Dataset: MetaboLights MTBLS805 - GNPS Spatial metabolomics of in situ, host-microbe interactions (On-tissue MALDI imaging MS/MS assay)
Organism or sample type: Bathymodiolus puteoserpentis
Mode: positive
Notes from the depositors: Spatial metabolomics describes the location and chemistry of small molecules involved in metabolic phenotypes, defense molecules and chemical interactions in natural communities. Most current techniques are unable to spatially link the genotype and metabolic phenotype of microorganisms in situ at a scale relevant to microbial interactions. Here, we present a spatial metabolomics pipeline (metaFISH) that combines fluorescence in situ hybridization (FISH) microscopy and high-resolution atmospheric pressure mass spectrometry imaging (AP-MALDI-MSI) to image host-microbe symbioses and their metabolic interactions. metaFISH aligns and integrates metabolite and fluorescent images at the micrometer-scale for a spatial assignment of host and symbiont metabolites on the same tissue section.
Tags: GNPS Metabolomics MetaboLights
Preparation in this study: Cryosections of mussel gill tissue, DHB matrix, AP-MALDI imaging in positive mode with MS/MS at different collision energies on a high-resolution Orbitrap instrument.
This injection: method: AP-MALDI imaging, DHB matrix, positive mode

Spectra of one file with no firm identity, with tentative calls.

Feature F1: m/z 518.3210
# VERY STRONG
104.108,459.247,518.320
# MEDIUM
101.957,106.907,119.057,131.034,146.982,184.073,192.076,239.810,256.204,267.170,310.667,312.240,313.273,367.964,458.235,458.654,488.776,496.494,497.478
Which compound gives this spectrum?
A weak lead: LPC 16:0, C24H50NO7P, [M+Na]+.
Peak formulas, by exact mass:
m/z 518.320 C24H50NNaO7P+ (precursor)
m/z 459.247 C21H41NaO7P+
m/z 313.273 C19H37O3+
m/z 192.076 C5H16NNaO3P+
m/z 146.982 C2H5NaO4P+
m/z 131.034 C5H7O4+
m/z 104.108 C5H14NO+

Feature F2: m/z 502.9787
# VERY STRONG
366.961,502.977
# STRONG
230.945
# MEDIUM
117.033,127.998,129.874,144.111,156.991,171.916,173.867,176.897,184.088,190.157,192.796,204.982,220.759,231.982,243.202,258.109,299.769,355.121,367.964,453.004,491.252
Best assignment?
Likely inorganic or metal-containing ion.

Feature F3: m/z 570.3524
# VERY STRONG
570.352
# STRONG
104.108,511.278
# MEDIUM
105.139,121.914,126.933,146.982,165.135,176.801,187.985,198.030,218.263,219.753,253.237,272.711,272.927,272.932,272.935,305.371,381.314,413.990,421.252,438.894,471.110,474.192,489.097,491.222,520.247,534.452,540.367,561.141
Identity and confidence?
Tentative composition C28H54NNaO7P+.

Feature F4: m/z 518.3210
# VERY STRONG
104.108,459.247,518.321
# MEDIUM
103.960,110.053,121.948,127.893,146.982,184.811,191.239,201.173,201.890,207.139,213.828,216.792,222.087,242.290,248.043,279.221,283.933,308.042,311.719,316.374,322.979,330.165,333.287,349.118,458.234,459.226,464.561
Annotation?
Probably LPC 16:0, C24H50NO7P, as [M+Na]+.
Peak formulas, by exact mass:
m/z 518.321 C24H50NNaO7P+ (precursor)
m/z 459.247 C21H41NaO7P+
m/z 222.087 C6H18NNaO4P+
m/z 146.982 C2H5NaO4P+
m/z 104.108 C5H14NO+

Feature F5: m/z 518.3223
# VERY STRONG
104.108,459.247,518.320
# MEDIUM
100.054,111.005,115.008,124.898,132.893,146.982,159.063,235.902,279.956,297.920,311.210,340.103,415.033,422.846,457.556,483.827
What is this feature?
A weak lead: LPC 16:0, C24H50NO7P, [M+Na]+.
Peak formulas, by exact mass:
m/z 518.320 C24H50NNaO7P+ (precursor)
m/z 459.247 C21H41NaO7P+
m/z 159.063 C5H12NaO4+
m/z 146.982 C2H5NaO4P+
m/z 111.005 C3H4NaO3+
m/z 104.108 C5H14NO+

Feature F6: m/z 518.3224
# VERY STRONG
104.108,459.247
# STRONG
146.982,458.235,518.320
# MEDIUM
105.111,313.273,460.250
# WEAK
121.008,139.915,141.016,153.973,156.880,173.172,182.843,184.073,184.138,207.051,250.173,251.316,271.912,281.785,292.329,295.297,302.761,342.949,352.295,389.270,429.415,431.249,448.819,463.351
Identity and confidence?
A weak lead: LPC 16:0, C24H50NO7P, [M+Na]+.
Peak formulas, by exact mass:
m/z 518.320 C24H50NNaO7P+ (precursor)
m/z 459.247 C21H41NaO7P+
m/z 313.273 C19H37O3+
m/z 146.982 C2H5NaO4P+
m/z 104.108 C5H14NO+

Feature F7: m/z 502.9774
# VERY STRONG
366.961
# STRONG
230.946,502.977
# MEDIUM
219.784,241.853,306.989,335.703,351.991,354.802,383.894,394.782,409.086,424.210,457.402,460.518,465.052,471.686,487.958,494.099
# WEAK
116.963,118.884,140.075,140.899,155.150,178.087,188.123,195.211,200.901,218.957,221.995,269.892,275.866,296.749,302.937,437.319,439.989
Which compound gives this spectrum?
Likely inorganic or metal-containing ion.

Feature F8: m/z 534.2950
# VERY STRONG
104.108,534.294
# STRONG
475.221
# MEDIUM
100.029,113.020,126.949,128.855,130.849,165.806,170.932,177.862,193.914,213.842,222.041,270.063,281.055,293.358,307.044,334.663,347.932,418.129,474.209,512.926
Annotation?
A weak lead: LPC 16:0, C24H50NO7P, [M+K]+.
